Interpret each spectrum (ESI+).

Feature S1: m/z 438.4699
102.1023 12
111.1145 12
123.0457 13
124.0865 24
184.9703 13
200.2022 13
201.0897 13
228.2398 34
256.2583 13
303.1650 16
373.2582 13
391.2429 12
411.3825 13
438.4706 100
By mass alone: 124.0865 C6H10N3+, 102.1023 C4H12N3+. RT 11.3 min.

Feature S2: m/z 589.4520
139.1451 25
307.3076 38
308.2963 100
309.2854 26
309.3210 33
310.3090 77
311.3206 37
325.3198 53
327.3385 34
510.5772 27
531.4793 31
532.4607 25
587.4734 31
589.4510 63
Unknown. RT 10.4 min.

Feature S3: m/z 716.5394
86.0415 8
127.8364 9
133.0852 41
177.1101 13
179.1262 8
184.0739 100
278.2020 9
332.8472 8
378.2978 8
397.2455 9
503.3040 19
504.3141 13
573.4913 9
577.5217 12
No annotation. RT 7.4 min.

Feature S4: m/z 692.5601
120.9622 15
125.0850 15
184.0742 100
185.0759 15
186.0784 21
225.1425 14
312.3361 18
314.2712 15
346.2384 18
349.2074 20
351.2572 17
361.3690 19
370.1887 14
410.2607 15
A weak lead: LPC 30:0, C38H78NO7P, [M+H]+. RT 8.8 min.

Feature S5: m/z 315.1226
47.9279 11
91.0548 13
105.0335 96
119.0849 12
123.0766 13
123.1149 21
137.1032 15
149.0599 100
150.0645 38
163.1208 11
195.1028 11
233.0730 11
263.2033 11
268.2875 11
[M+H]+ of C18H18O5; a weak lead is Diethylene glycol dibenzoate, O=C(OCCOCCOC(=O)c1ccccc1)c1ccccc1 or something close to it. (p = 0.67). RT 5.7 min.
Chance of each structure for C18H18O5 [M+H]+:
- Diethylene glycol dibenzoate, O=C(OCCOCCOC(=O)c1ccccc1)c1ccccc1, p=43%
- 2-[2-(2-benzoyloxyethoxy)ethyl]benzoic acid, O=C(OCCOCCc1ccccc1C(=O)O)c1ccccc1, p=4%
- other, p=53%

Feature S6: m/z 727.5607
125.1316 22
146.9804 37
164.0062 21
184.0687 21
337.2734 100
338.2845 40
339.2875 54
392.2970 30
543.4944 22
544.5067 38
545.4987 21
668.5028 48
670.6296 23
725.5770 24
By mass alone: 125.1316 C9H17+. RT 8.9 min.

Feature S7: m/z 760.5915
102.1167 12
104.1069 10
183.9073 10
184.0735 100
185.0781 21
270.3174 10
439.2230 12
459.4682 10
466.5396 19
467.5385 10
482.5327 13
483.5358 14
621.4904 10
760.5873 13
By mass alone: 104.1069 C5H14NO+. RT 10.8 min.

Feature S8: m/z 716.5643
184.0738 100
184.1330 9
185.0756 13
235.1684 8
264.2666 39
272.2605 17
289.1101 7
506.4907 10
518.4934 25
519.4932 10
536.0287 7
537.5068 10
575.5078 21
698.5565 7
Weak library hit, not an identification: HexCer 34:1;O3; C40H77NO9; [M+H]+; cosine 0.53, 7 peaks. RT 9.8 min.

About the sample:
Source given for the study: Pseudomonas aeruginosa group
Instrument: maXis
Setting: pH 6
Material: sputum culture in artificial CF medium
Health: cystic fibrosis
Title: WinCF pH Experiments
